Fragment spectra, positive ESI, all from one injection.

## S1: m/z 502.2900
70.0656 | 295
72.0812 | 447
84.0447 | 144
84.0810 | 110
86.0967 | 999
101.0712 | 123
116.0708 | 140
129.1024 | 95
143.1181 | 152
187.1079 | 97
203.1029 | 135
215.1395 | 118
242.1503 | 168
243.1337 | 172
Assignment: Tentative composition C22H40N5O8+. Estimated probability 0.68. Retention time: 2.0 min.
Peak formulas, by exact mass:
  243.1337 C11H19N2O4+
  242.1503 C11H20N3O3+
  215.1395 C10H19N2O3+
  203.1029 C8H15N2O4+
  187.1079 C8H15N2O3+
  143.1181 C7H15N2O+
  129.1024 C6H13N2O+
  116.0708 C5H10NO2+
  101.0712 C4H9N2O+
  86.0967 C5H12N+
  84.0810 C5H10N+
  84.0447 C4H6NO+
  72.0812 C4H10N+
  70.0656 C4H8N+

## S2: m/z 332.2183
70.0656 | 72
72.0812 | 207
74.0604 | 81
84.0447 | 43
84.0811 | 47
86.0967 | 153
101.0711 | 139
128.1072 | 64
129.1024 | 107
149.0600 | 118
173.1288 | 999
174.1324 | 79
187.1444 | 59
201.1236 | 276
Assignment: C15H30N3O5+; most likely C15H29N3O5 as [M+H]+. No structure assigned. Estimated probability 0.96. Retention time: 1.9 min.
Ranked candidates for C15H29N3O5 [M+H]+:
  Thr-Val-Leu, CC(C)CC(NC(=O)C(NC(=O)C(N)C(C)O)C(C)C)C(=O)O: 0.20
  Thr-Val-Ile, CCC(C)C(NC(=O)C(NC(=O)C(N)C(C)O)C(C)C)C(=O)O: 0.14
  none of these: 0.66
Peak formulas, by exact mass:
  201.1236 C9H17N2O3+
  187.1444 C9H19N2O2+
  173.1288 C8H17N2O2+
  149.0600 C9H9O2+
  129.1024 C6H13N2O+
  128.1072 C7H14NO+
  101.0711 C4H9N2O+
  86.0967 C5H12N+
  84.0811 C5H10N+
  84.0447 C4H6NO+
  74.0604 C3H8NO+
  72.0812 C4H10N+
  70.0656 C4H8N+

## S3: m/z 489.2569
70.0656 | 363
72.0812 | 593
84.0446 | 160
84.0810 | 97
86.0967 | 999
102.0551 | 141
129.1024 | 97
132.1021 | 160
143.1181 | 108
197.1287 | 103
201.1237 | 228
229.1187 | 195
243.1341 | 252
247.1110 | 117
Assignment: C21H37N4O9+; most likely C21H36N4O9 as [M+H]+. No structure assigned. A better scan would help confirm this. Estimated probability 0.90. Retention time: 1.9 min.
Peak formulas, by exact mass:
  247.1110 C18H15O+
  243.1341 C11H19N2O4+
  229.1187 C10H17N2O4+
  201.1237 C9H17N2O3+
  197.1287 C10H17N2O2+
  143.1181 C7H15N2O+
  132.1021 C6H14NO2+
  129.1024 C6H13N2O+
  102.0551 C4H8NO2+
  86.0967 C5H12N+
  84.0810 C5H10N+
  84.0446 C4H6NO+
  72.0812 C4H10N+
  70.0656 C4H8N+

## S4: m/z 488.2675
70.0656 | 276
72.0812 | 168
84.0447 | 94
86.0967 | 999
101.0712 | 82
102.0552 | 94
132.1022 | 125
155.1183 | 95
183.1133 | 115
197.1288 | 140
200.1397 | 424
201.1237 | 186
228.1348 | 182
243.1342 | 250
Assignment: C21H38N5O8+; most likely C21H37N5O8 as [M+H]+. No structure assigned. A better scan would help confirm this. Estimated probability 0.78. Retention time: 2.4 min.
Peak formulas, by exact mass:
  243.1342 C11H19N2O4+
  228.1348 C10H18N3O3+
  201.1237 C9H17N2O3+
  200.1397 C9H18N3O2+
  197.1288 C10H17N2O2+
  183.1133 C9H15N2O2+
  155.1183 C8H15N2O+
  132.1022 C6H14NO2+
  102.0552 C4H8NO2+
  101.0712 C4H9N2O+
  86.0967 C5H12N+
  84.0447 C4H6NO+
  72.0812 C4H10N+
  70.0656 C4H8N+

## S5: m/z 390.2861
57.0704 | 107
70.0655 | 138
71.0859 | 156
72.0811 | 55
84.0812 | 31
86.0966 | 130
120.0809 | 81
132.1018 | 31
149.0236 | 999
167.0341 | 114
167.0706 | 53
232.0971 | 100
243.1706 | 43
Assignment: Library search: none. Formula: undetermined. Small ions: 86.0966 C5H12N+, 72.0811 C4H10N+, 71.0859 C5H11+, 70.0655 C4H8N+, 57.0704 C4H9+. Retention time: 3.0 min.

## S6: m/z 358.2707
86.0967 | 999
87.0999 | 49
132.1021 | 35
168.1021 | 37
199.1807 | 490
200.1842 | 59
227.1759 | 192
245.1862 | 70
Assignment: C18H36N3O4+; most likely C18H35N3O4 as [M+H]+. No structure assigned. Estimated probability 0.99. Retention time: 2.8 min.
Ranked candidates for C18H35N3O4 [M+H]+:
  Leu-leu-leu, CC(C)CC(N)C(=O)NC(CC(C)C)C(=O)NC(CC(C)C)C(=O)O: 0.15
  Ile-Ile-Ile, CCC(C)C(N)C(=O)NC(C(=O)NC(C(=O)O)C(C)CC)C(C)CC: 0.04
  none of these: 0.81
Peak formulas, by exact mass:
  245.1862 C12H25N2O3+
  227.1759 C12H23N2O2+
  199.1807 C11H23N2O+
  86.0967 C5H12N+

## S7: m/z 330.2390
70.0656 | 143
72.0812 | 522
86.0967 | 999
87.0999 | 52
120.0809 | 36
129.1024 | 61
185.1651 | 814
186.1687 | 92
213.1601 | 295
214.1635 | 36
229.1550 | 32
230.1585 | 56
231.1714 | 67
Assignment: C16H32N3O4+; most likely C16H31N3O4 as [M+H]+. No structure assigned. Estimated probability 1.00. Retention time: 2.0 min.
Ranked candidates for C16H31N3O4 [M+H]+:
  Leu-Val-Val, CC(C)CC(N)C(=O)NC(C(=O)NC(C(=O)O)C(C)C)C(C)C: 0.11
  Ile-Val-Val, CCC(C)C(N)C(=O)NC(C(=O)NC(C(=O)O)C(C)C)C(C)C: 0.05
  Val-Ile-Val, CCC(C)C(NC(=O)C(N)C(C)C)C(=O)NC(C(=O)O)C(C)C: 0.05
  Val-Leu-Val, CC(C)CC(NC(=O)C(N)C(C)C)C(=O)NC(C(=O)O)C(C)C: 0.03
  none of these: 0.76
Peak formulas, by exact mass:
  231.1714 C11H23N2O3+ (loss of C5H9NO)
  213.1601 C11H21N2O2+
  185.1651 C10H21N2O+
  129.1024 C6H13N2O+
  86.0967 C5H12N+
  72.0812 C4H10N+
  70.0656 C4H8N+

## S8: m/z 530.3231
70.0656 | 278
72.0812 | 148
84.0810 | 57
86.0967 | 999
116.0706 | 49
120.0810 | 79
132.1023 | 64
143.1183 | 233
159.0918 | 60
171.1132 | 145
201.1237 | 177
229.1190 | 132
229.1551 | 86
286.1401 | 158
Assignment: C24H44N5O8+; most likely C24H43N5O8 as [M+H]+. No structure assigned. A better scan would help confirm this. Estimated probability 0.85. Retention time: 2.9 min.
Peak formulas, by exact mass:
  286.1401 C12H20N3O5+
  229.1551 C11H21N2O3+
  229.1190 C10H17N2O4+
  201.1237 C9H17N2O3+
  171.1132 C8H15N2O2+
  159.0918 C10H11N2+
  143.1183 C7H15N2O+
  132.1023 C6H14NO2+
  116.0706 C5H10NO2+
  86.0967 C5H12N+
  84.0810 C5H10N+
  72.0812 C4H10N+
  70.0656 C4H8N+

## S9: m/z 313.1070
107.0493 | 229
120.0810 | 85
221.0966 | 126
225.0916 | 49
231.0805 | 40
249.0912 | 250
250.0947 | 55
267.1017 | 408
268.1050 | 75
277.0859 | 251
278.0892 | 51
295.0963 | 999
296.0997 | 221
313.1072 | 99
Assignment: C18H17O5+; most likely C18H16O5 as [M+H]+. No structure assigned. Estimated probability 0.86. Retention time: 2.9 min.
Peak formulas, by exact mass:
  313.1072 C18H17O5+ precursor
  295.0963 C18H15O4+ (loss of H2O)
  277.0859 C18H13O3+ (loss of 2 H2O)
  267.1017 C17H15O3+ (loss of CH2O2)
  249.0912 C17H13O2+ (loss of CH2O2 + H2O)
  231.0805 C17H11O+ (loss of CH6O4)
  225.0916 C15H13O2+ (loss of C3H4O3)
  221.0966 C16H13O+ (loss of C2H4O4)
  107.0493 C7H7O+

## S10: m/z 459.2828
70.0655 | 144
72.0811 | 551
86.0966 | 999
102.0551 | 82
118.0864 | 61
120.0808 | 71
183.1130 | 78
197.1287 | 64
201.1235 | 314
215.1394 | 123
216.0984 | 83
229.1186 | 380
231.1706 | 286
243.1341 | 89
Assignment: Tentative composition C21H39N4O7+. Estimated probability 0.70. Retention time: 2.3 min.
Peak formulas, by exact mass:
  243.1341 C11H19N2O4+
  231.1706 C11H23N2O3+
  229.1186 C10H17N2O4+
  216.0984 C8H14N3O4+
  215.1394 C10H19N2O3+
  201.1235 C9H17N2O3+
  197.1287 C10H17N2O2+
  183.1130 C9H15N2O2+
  118.0864 C5H12NO2+
  102.0551 C4H8NO2+
  86.0966 C5H12N+
  72.0811 C4H10N+
  70.0655 C4H8N+

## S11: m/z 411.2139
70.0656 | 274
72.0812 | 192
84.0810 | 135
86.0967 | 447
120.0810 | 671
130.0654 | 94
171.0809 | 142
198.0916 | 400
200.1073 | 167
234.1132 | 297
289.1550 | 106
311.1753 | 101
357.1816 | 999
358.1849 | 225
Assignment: C20H31N2O7+; most likely C20H30N2O7 as [M+H]+. No structure assigned. Estimated probability 0.80. Retention time: 2.4 min.
Peak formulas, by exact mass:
  357.1816 C20H25N2O4+ (loss of 3 H2O)
  311.1753 C19H23N2O2+
  289.1550 C16H21N2O3+
  234.1132 C13H16NO3+
  200.1073 C13H14NO+
  198.0916 C13H12NO+
  171.0809 C12H11O+
  130.0654 C9H8N+
  86.0967 C5H12N+
  84.0810 C5H10N+
  72.0812 C4H10N+
  70.0656 C4H8N+

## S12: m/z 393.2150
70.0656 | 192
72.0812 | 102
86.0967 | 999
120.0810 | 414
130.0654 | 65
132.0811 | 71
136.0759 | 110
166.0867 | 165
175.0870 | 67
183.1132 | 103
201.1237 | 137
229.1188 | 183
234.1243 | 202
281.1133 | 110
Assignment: Tentatively Asn-Leu-Phe, CC(C)CC(NC(=O)C(N)CC(N)=O)C(=O)NC(Cc1ccccc1)C(=O)O or a related isomer (C19H28N4O5, [M+H]+). Likely class: Polypeptides. Estimated probability 0.52. Retention time: 2.4 min.
Peak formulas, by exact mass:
  281.1133 C13H17N2O5+
  234.1243 C12H16N3O2+
  229.1188 C10H17N2O4+
  201.1237 C9H17N2O3+
  183.1132 C9H15N2O2+
  175.0870 C10H11N2O+
  166.0867 C9H12NO2+
  136.0759 C8H10NO+
  132.0811 C9H10N+
  130.0654 C9H8N+
  86.0967 C5H12N+
  72.0812 C4H10N+
  70.0656 C4H8N+

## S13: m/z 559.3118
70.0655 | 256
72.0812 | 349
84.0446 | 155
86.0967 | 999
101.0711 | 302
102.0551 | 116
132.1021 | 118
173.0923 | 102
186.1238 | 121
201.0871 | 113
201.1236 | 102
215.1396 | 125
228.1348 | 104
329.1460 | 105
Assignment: Tentative composition C24H43N6O9+. A better scan would help confirm this. Estimated probability 0.73. Retention time: 2.0 min.
Peak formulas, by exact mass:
  329.1460 C13H21N4O6+
  228.1348 C10H18N3O3+
  215.1396 C10H19N2O3+
  201.1236 C9H17N2O3+
  186.1238 C8H16N3O2+
  173.0923 C7H13N2O3+
  132.1021 C6H14NO2+
  102.0551 C4H8NO2+
  101.0711 C4H9N2O+
  86.0967 C5H12N+
  84.0446 C4H6NO+
  72.0812 C4H10N+
  70.0655 C4H8N+

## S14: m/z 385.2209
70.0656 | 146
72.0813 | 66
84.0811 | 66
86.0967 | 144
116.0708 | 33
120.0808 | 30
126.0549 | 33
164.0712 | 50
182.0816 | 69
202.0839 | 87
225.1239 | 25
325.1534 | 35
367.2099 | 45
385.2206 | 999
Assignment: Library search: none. Formula: undetermined. Losses from the precursor: H2O to 367.2099. Small ions: 116.0708 C5H10NO2+, 86.0967 C5H12N+, 84.0811 C5H10N+, 72.0813 C4H10N+, 70.0656 C4H8N+. Commonly read as 86.0967 (leucine or isoleucine immonium), 84.0811 (lysine or pipecolate immonium), 70.0656 (proline immonium), though other structures fit. Retention time: 2.9 min.

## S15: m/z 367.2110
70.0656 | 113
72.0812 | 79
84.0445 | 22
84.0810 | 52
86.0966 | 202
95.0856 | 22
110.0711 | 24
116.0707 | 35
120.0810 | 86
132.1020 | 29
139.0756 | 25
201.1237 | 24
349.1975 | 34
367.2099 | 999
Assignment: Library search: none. Formula: undetermined. Small ions: 116.0707 C5H10NO2+, 95.0856 C7H11+, 86.0966 C5H12N+, 84.0810 C5H10N+, 84.0445 C4H6NO+, 72.0812 C4H10N+, 70.0656 C4H8N+. Commonly read as 86.0966 (leucine or isoleucine immonium), 84.0810 (lysine or pipecolate immonium), 70.0656 (proline immonium), though other structures fit. Retention time: 2.9 min.

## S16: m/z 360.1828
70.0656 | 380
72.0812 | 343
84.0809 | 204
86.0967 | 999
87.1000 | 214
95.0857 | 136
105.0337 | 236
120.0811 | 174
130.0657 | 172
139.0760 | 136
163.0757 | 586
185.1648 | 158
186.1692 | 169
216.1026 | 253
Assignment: Tentative composition C20H26NO5+. A better scan would help confirm this. Estimated probability 0.74. Retention time: 3.0 min.
Peak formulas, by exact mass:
  216.1026 C13H14NO2+
  163.0757 C10H11O2+
  139.0760 C8H11O2+
  105.0337 C7H5O+
  95.0857 C7H11+

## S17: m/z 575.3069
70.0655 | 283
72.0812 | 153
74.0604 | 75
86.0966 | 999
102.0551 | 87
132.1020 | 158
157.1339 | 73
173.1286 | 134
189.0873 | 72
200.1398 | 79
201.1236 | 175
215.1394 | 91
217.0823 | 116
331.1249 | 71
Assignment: Tentative composition C24H43N6O10+. A better scan would help confirm this. Estimated probability 0.73. Retention time: 2.3 min.
Peak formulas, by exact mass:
  331.1249 C12H19N4O7+
  215.1394 C10H19N2O3+
  201.1236 C9H17N2O3+
  200.1398 C9H18N3O2+
  173.1286 C8H17N2O2+
  157.1339 C8H17N2O+
  132.1020 C6H14NO2+
  102.0551 C4H8NO2+
  86.0966 C5H12N+
  74.0604 C3H8NO+
  72.0812 C4H10N+
  70.0655 C4H8N+

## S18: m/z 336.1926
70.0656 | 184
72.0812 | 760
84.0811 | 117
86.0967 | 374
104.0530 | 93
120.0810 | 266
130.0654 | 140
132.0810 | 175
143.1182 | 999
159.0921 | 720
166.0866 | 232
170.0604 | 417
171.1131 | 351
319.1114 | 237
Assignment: Tentatively Ala-Val-Phe, CC(N)C(=O)NC(C(=O)NC(Cc1ccccc1)C(=O)O)C(C)C or a related isomer (C17H25N3O4, [M+H]+). Estimated probability 0.52. Retention time: 2.2 min.
Ranked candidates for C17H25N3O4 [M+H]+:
  Ala-Val-Phe, CC(N)C(=O)NC(C(=O)NC(Cc1ccccc1)C(=O)O)C(C)C: 0.24
  Val-Ala-Phe, CC(NC(=O)C(N)C(C)C)C(=O)NC(Cc1ccccc1)C(=O)O: 0.07
  none of these: 0.69
Peak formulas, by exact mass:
  171.1131 C8H15N2O2+
  170.0604 C11H8NO+
  166.0866 C9H12NO2+
  159.0921 C10H11N2+
  143.1182 C7H15N2O+
  132.0810 C9H10N+
  130.0654 C9H8N+
  86.0967 C5H12N+
  84.0811 C5H10N+
  72.0812 C4H10N+
  70.0656 C4H8N+

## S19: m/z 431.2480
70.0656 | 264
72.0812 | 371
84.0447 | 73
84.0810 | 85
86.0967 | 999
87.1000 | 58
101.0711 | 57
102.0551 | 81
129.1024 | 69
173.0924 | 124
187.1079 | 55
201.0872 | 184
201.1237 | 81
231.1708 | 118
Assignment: Tentatively CCC(C)C(N)C(=O)NC(C)C(=O)NC(C(=O)NC(CCC(=O)O)C(=O)O)C(C)C or a related isomer (C19H34N4O7, [M+H]+). Estimated probability 0.51. Retention time: 2.0 min.
Peak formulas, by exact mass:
  231.1708 C11H23N2O3+
  201.1237 C9H17N2O3+
  201.0872 C8H13N2O4+
  187.1079 C8H15N2O3+
  173.0924 C7H13N2O3+
  129.1024 C6H13N2O+
  102.0551 C4H8NO2+
  101.0711 C4H9N2O+
  86.0967 C5H12N+
  84.0810 C5H10N+
  84.0447 C4H6NO+
  72.0812 C4H10N+
  70.0656 C4H8N+

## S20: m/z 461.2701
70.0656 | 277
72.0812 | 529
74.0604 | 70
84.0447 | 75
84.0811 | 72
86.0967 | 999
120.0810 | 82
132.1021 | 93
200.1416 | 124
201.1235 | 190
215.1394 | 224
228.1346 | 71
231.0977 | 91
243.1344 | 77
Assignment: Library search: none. Formula: undetermined. Small ions: 86.0967 C5H12N+, 84.0811 C5H10N+, 84.0447 C4H6NO+, 74.0604 C3H8NO+, 72.0812 C4H10N+, 70.0656 C4H8N+. Commonly read as 86.0967 (leucine or isoleucine immonium), 70.0656 (proline immonium), though other structures fit. Retention time: 2.0 min.

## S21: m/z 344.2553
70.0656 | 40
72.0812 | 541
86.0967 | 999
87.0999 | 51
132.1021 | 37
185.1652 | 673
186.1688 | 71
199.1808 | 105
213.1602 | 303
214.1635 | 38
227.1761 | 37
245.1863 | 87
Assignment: Tentatively Val-Leu-Ile, CCC(C)C(NC(=O)C(CC(C)C)NC(=O)C(N)C(C)C)C(=O)O or a related isomer (C17H33N3O4, [M+H]+). Estimated probability 0.52. Retention time: 2.4 min.
Ranked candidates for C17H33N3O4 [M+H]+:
  Val-Ile-Ile, CCC(C)C(NC(=O)C(NC(=O)C(N)C(C)C)C(C)CC)C(=O)O: 0.06
  Val-Ile-Leu, CCC(C)C(NC(=O)C(N)C(C)C)C(=O)NC(CC(C)C)C(=O)O: 0.04
  Val-Leu-Ile, CCC(C)C(NC(=O)C(CC(C)C)NC(=O)C(N)C(C)C)C(=O)O: 0.03
  none of these: 0.87
Peak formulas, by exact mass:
  245.1863 C12H25N2O3+ (loss of C5H9NO)
  213.1602 C11H21N2O2+
  199.1808 C11H23N2O+
  185.1652 C10H21N2O+
  86.0967 C5H12N+
  72.0812 C4H10N+

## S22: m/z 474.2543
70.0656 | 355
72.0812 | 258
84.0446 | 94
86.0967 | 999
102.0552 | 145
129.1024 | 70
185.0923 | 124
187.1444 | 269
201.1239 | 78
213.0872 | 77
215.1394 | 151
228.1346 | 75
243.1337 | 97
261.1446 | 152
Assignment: Tentative composition C20H36N5O8+. Estimated probability 0.75. Retention time: 1.9 min.
Peak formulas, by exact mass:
  261.1446 C11H21N2O5+
  243.1337 C11H19N2O4+
  228.1346 C10H18N3O3+
  215.1394 C10H19N2O3+
  213.0872 C9H13N2O4+
  201.1239 C9H17N2O3+
  187.1444 C9H19N2O2+
  185.0923 C8H13N2O3+
  129.1024 C6H13N2O+
  102.0552 C4H8NO2+
  86.0967 C5H12N+
  84.0446 C4H6NO+
  72.0812 C4H10N+
  70.0656 C4H8N+

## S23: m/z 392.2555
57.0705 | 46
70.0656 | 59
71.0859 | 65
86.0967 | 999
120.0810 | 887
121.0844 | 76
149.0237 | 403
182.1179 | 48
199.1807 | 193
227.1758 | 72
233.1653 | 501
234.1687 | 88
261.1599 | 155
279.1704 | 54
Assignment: Tentatively Leu-Phe-Ile, CCC(C)C(NC(=O)C(Cc1ccccc1)NC(=O)C(N)CC(C)C)C(=O)O or a related isomer (C21H33N3O4, [M+H]+). Estimated probability 0.53. Retention time: 2.9 min.
Ranked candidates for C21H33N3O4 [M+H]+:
  Ile-Phe-Ile, CCC(C)C(N)C(=O)NC(Cc1ccccc1)C(=O)NC(C(=O)O)C(C)CC: 0.09
  Leu-Phe-Ile, CCC(C)C(NC(=O)C(Cc1ccccc1)NC(=O)C(N)CC(C)C)C(=O)O: 0.07
  Leu-Phe-Leu, CC(C)CC(N)C(=O)NC(Cc1ccccc1)C(=O)NC(CC(C)C)C(=O)O: 0.05
  Ile-Phe-Leu, CCC(C)C(N)C(=O)NC(Cc1ccccc1)C(=O)NC(CC(C)C)C(=O)O: 0.03
  none of these: 0.76
Peak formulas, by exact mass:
  279.1704 C15H23N2O3+
  261.1599 C15H21N2O2+
  233.1653 C14H21N2O+
  227.1758 C12H23N2O2+
  199.1807 C11H23N2O+
  182.1179 C10H16NO2+
  149.0237 C8H5O3+
  86.0967 C5H12N+
  71.0859 C5H11+
  70.0656 C4H8N+
  57.0705 C4H9+

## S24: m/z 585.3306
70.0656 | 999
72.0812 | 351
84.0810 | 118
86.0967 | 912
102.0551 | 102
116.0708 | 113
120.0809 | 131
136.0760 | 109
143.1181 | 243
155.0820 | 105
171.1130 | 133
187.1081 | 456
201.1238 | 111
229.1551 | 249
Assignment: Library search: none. Formula: undetermined. Small ions: 116.0708 C5H10NO2+, 102.0551 C4H8NO2+, 86.0967 C5H12N+, 84.0810 C5H10N+, 72.0812 C4H10N+, 70.0656 C4H8N+. Commonly read as 86.0967 (leucine or isoleucine immonium), 70.0656 (proline immonium), though other structures fit. Retention time: 2.4 min.

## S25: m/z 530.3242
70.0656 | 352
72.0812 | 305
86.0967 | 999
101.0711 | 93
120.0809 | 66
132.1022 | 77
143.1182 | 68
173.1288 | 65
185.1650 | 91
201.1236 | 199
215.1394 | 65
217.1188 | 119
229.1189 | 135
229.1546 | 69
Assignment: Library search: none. Formula: undetermined. Small ions: 101.0711 C4H9N2O+, 86.0967 C5H12N+, 72.0812 C4H10N+, 70.0656 C4H8N+. Commonly read as 86.0967 (leucine or isoleucine immonium), 70.0656 (proline immonium), though other structures fit. Retention time: 2.4 min.

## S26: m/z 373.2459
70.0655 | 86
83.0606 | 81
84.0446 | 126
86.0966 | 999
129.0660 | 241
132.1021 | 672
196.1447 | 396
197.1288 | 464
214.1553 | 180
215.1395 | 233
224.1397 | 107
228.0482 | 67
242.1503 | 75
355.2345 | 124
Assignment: Tentatively Gln-Leu-Ile, CCC(C)C(NC(=O)C(CC(C)C)NC(=O)C(N)CCC(N)=O)C(=O)O or a related isomer (C17H32N4O5, [M+H]+). Estimated probability 0.52. Retention time: 2.1 min.
Ranked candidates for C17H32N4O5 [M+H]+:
  Gln-Ile-Leu, CCC(C)C(NC(=O)C(N)CCC(N)=O)C(=O)NC(CC(C)C)C(=O)O: 0.08
  Gln-Leu-Ile, CCC(C)C(NC(=O)C(CC(C)C)NC(=O)C(N)CCC(N)=O)C(=O)O: 0.05
  Gln-Leu-Leu, CC(C)CC(NC(=O)C(CC(C)C)NC(=O)C(N)CCC(N)=O)C(=O)O: 0.05
  none of these: 0.82
Peak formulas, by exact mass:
  355.2345 C17H31N4O4+ (loss of H2O)
  242.1503 C11H20N3O3+
  224.1397 C11H18N3O2+
  215.1395 C10H19N2O3+
  214.1553 C10H20N3O2+
  197.1288 C10H17N2O2+
  196.1447 C10H18N3O+
  132.1021 C6H14NO2+
  129.0660 C5H9N2O2+
  86.0966 C5H12N+
  84.0446 C4H6NO+
  83.0606 C4H7N2+
  70.0655 C4H8N+

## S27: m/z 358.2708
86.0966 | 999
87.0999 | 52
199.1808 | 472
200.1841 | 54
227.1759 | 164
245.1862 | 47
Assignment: C18H36N3O4+; most likely C18H35N3O4 as [M+H]+. No structure assigned. Estimated probability 0.99. Retention time: 2.6 min.
Ranked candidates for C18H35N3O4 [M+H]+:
  Leu-leu-leu, CC(C)CC(N)C(=O)NC(CC(C)C)C(=O)NC(CC(C)C)C(=O)O: 0.15
  Ile-Ile-Ile, CCC(C)C(N)C(=O)NC(C(=O)NC(C(=O)O)C(C)CC)C(C)CC: 0.04
  none of these: 0.81
Peak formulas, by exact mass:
  245.1862 C12H25N2O3+
  227.1759 C12H23N2O2+
  199.1808 C11H23N2O+
  86.0966 C5H12N+

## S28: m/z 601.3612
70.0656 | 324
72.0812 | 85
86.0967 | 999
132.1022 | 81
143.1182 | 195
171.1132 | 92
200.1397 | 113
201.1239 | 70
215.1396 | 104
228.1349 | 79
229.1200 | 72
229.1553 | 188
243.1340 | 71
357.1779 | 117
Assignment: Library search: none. Formula: undetermined. Small ions: 86.0967 C5H12N+, 72.0812 C4H10N+, 70.0656 C4H8N+. Commonly read as 86.0967 (leucine or isoleucine immonium), 70.0656 (proline immonium), though other structures fit. Retention time: 2.8 min.

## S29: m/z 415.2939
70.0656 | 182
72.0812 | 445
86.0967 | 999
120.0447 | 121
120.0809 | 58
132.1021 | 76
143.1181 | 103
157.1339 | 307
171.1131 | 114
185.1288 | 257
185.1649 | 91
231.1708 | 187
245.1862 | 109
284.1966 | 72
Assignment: C20H39N4O5+; most likely C20H38N4O5 as [M+H]+. No structure assigned. Likely class: Polypeptides. A better scan would help confirm this. Estimated probability 0.89. Retention time: 2.5 min.
Peak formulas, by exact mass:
  284.1966 C14H26N3O3+
  245.1862 C12H25N2O3+
  231.1708 C11H23N2O3+
  185.1649 C10H21N2O+
  185.1288 C9H17N2O2+
  171.1131 C8H15N2O2+
  157.1339 C8H17N2O+
  143.1181 C7H15N2O+
  132.1021 C6H14NO2+
  120.0447 C7H6NO+
  86.0967 C5H12N+
  72.0812 C4H10N+
  70.0656 C4H8N+

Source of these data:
Source: Mus musculus
Mass spectrometer: Q Exactive
Sample: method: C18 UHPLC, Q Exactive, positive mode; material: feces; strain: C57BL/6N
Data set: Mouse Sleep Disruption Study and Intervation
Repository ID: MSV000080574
